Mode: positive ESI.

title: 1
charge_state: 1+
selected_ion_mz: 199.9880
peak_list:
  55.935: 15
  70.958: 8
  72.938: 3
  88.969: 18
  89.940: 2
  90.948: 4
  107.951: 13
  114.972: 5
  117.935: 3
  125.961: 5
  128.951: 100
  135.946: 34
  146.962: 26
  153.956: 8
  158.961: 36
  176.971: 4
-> Likely inorganic or metal-containing ion. Retention time: 170 s.

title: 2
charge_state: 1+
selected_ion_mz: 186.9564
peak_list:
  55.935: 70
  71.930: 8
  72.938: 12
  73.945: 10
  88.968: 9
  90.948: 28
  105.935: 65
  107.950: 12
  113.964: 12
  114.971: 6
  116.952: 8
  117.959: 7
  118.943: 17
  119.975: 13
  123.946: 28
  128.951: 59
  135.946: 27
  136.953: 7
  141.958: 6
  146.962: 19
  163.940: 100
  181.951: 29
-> Likely inorganic or metal-containing ion. Retention time: 175 s.

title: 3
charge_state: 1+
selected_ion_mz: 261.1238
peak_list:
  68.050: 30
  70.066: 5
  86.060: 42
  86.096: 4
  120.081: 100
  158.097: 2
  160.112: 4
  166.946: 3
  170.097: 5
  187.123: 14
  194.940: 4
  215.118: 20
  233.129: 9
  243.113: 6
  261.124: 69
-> [M+H]+ of C14H16N2O3; probably cyclo(-L-Phe-D-6-Hyp), O=C1C(Cc2ccccc2)N=C(O)C2(O)CCCN12 or a near isomer. Likely class: Carboxylic acids and derivatives. Retention time: 206 s.
Peaks: m/z 261.124 C14H17N2O3+ precursor | m/z 243.113 C14H15N2O2+ (loss of H2O) | m/z 233.129 C13H17N2O2+ (loss of CO) | m/z 215.118 C13H15N2O+ (loss of CH2O2) | m/z 187.123 C12H15N2+ (loss of C2H2O3) | m/z 170.097 C12H12N+ (loss of C2H5NO3) | m/z 120.081 C8H10N+ | m/z 86.096 C5H12N+ | m/z 86.060 C4H8NO+ | m/z 70.066 C4H8N+ | m/z 68.050 C4H6N+
Chance of each structure for C14H16N2O3 [M+H]+: cyclo(Phe-4-Hyp), O=C1C(Cc2ccccc2)N=C(O)C2CC(O)CN12, p=0.30 | cyclo(-L-Phe-D-6-Hyp), O=C1C(Cc2ccccc2)N=C(O)C2(O)CCCN12, p=0.22 | O=C1NC(Cc2ccccc2)C(=O)N2CCC(O)C12, p=0.08 | 3S-hydroxylcyclo(S-Pro-S-Phe), O=C1NC(Cc2ccccc2)C(=O)N2C(O)CCC12, p=0.06 | not listed, p=0.34

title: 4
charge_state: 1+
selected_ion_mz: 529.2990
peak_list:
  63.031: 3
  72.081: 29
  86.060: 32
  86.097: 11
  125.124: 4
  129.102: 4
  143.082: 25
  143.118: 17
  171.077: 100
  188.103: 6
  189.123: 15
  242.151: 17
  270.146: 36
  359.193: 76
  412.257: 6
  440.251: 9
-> Likely formula C23H40N6O8 ([M+H]+, ion C23H41N6O8+). Likely class: Carboxylic acids and derivatives. Retention time: 207 s.
Peaks: m/z 440.251 C20H34N5O6+ (loss of C3H7NO2) | m/z 359.193 C15H27N4O6+ | m/z 270.146 C12H20N3O4+ | m/z 242.151 C11H20N3O3+ | m/z 189.123 C8H17N2O3+ | m/z 188.103 C7H14N3O3+ | m/z 171.077 C7H11N2O3+ | m/z 143.118 C7H15N2O+ | m/z 143.082 C6H11N2O2+ | m/z 129.102 C6H13N2O+ | m/z 86.097 C5H12N+ | m/z 86.060 C4H8NO+ | m/z 72.081 C4H10N+

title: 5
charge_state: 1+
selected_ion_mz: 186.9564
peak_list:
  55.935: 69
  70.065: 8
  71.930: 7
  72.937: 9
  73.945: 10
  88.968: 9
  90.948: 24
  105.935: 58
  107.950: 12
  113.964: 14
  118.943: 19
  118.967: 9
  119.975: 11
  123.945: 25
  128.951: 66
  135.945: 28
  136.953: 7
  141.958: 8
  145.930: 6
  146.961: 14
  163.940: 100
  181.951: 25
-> Likely inorganic or metal-containing ion. Retention time: 221 s.

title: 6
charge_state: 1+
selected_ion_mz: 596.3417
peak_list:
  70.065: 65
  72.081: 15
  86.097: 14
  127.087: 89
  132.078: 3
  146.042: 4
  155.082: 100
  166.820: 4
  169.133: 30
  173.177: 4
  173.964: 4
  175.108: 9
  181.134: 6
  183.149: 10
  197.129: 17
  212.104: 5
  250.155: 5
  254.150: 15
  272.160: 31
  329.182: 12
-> Likely formula C27H45N7O8 ([M+H]+, ion C27H46N7O8+). Likely class: Polypeptides. Retention time: 228 s.
Peaks: m/z 329.182 C14H25N4O5+ | m/z 272.160 C12H22N3O4+ | m/z 254.150 C12H20N3O3+ | m/z 250.155 C13H20N3O2+ | m/z 212.104 C9H14N3O3+ | m/z 197.129 C10H17N2O2+ | m/z 183.149 C10H19N2O+ | m/z 181.134 C10H17N2O+ | m/z 175.108 C7H15N2O3+ | m/z 169.133 C9H17N2O+ | m/z 155.082 C7H11N2O2+ | m/z 127.087 C6H11N2O+ | m/z 86.097 C5H12N+ | m/z 72.081 C4H10N+ | m/z 70.065 C4H8N+
Chance of each structure for C27H45N7O8 [M+H]+: CC(C)CC(NC(=O)C1CCCN1C(=O)CN)C(=O)NCC(=O)N1CCCC1C(=O)NC(C(=O)NCC(=O)O)C(C)C (in silico), p=0.10 | not listed, p=0.90

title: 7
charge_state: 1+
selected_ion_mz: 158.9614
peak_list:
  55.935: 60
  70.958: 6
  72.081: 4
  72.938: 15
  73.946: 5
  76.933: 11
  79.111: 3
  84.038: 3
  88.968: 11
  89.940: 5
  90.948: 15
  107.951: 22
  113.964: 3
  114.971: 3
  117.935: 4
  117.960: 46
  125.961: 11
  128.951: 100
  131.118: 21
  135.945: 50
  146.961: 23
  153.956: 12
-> Likely inorganic or metal-containing ion. Retention time: 229 s.

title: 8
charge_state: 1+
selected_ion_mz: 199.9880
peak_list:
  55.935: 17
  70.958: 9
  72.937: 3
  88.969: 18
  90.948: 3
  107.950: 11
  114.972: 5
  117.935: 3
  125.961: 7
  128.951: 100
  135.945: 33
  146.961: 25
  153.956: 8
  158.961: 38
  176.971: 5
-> Likely inorganic or metal-containing ion. Retention time: 229 s.

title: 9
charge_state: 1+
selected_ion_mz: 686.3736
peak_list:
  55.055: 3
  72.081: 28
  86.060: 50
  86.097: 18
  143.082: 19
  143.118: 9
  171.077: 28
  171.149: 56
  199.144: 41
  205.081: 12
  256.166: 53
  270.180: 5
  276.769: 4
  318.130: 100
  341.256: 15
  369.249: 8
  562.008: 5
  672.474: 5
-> Likely formula C30H51N7O11 ([M+H]+, ion C30H52N7O11+). Retention time: 234 s.
Peaks: m/z 341.256 C17H33N4O3+ | m/z 318.130 C12H20N3O7+ | m/z 256.166 C12H22N3O3+ | m/z 205.081 C7H13N2O5+ | m/z 199.144 C10H19N2O2+ | m/z 171.149 C9H19N2O+ | m/z 171.077 C7H11N2O3+ | m/z 143.118 C7H15N2O+ | m/z 143.082 C6H11N2O2+ | m/z 86.097 C5H12N+ | m/z 86.060 C4H8NO+ | m/z 72.081 C4H10N+

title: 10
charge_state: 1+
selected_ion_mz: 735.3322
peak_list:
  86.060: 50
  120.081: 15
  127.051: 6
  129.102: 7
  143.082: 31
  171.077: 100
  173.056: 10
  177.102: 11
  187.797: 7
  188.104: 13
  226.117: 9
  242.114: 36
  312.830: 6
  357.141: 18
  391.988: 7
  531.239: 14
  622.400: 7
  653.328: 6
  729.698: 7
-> Likely formula C32H46N8O12 ([M+H]+, ion C32H47N8O12+). A better scan would help confirm this. Retention time: 248 s.
Peaks: m/z 531.239 C21H35N6O10+ | m/z 242.114 C10H16N3O4+ | m/z 177.102 C10H13N2O+ | m/z 171.077 C7H11N2O3+ | m/z 143.082 C6H11N2O2+ | m/z 129.102 C6H13N2O+ | m/z 127.051 C5H7N2O2+ | m/z 120.081 C8H10N+ | m/z 86.060 C4H8NO+
Chance of each structure for C32H46N8O12 [M+H]+: CC(NC(=O)CNC(=O)C1CC(O)CN1C(=O)C(Cc1ccccc1)NC(=O)CN)C(=O)NC(CC(=O)O)C(=O)NCC(=O)NC(C(=O)O)C(C)C (in silico), p=0.10 | not listed, p=0.90

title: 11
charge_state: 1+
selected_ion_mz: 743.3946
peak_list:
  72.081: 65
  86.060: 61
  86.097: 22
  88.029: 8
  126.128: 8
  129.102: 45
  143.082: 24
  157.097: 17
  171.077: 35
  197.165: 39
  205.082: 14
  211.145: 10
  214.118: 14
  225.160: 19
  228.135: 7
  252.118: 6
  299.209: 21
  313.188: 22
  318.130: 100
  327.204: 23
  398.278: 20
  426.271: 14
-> Small ions: 171.077 C7H11N2O3+, 157.097 C7H13N2O2+, 143.082 C6H11N2O2+, 129.102 C6H13N2O+, 126.128 C8H16N+, 86.097 C5H12N+, 86.060 C4H8NO+, 72.081 C4H10N+. Possible markers: 86.097 (leucine or isoleucine immonium). Formula: undetermined. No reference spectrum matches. Retention time: 256 s.

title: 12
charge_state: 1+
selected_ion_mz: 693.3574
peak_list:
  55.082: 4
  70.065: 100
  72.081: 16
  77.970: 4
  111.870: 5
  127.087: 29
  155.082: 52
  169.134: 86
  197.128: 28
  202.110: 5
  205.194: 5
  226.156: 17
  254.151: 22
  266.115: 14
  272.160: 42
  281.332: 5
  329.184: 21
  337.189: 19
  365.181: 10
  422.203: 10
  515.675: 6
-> Likely formula C31H48N8O10 ([M+H]+, ion C31H49N8O10+). Likely class: Polypeptides. Retention time: 280 s.
Peaks: m/z 329.184 C15H21N8O+ | m/z 272.160 C12H22N3O4+ | m/z 254.151 C12H20N3O3+ | m/z 226.156 C11H20N3O2+ | m/z 205.194 C15H25+ | m/z 197.128 C10H17N2O2+ | m/z 169.134 C9H17N2O+ | m/z 155.082 C7H11N2O2+ | m/z 127.087 C6H11N2O+ | m/z 72.081 C4H10N+ | m/z 70.065 C4H8N+
Chance of each structure for C31H48N8O10 [M+H]+: CC(C)C(NC(=O)C1CCCN1C(=O)CNC(=O)C1CCC(=O)N1)C(=O)NCC(=O)N1CCCC1C(=O)NC(C(=O)NCC(=O)O)C(C)C (in silico), p=0.14 | not listed, p=0.86

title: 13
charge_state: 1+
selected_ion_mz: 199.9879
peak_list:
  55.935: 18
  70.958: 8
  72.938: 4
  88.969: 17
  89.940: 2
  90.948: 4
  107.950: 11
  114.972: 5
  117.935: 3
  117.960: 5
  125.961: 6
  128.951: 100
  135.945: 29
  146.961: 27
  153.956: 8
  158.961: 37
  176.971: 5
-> Likely inorganic or metal-containing ion. Retention time: 291 s.

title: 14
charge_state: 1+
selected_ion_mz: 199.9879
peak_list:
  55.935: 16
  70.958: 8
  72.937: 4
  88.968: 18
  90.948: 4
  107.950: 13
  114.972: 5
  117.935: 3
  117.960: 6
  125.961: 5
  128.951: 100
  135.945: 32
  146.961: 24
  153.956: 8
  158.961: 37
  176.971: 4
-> Likely inorganic or metal-containing ion. Retention time: 344 s.

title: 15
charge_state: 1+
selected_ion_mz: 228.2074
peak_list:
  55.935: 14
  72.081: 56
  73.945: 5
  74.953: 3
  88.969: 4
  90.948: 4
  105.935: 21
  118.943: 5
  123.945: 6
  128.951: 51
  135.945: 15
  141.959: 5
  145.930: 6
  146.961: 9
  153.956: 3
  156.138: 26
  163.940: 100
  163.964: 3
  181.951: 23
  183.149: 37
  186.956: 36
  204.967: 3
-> Ion formula probably C12H26N3O+. This spectrum alone may not be enough to confirm it. Much of the strong signal is not assigned to this ion. Retention time: 348 s.

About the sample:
Sample origin: Paenibacillus polymyxa
Acquired on: Q Exactive
Run details: method: C18 positive mode Q Exactive; extract: methanol-water 4:1; treatment: inoculated with Paenibacillus; material: spent coffee grounds; time: 8 days
Data set: Paenibacillus in spent coffee grounds
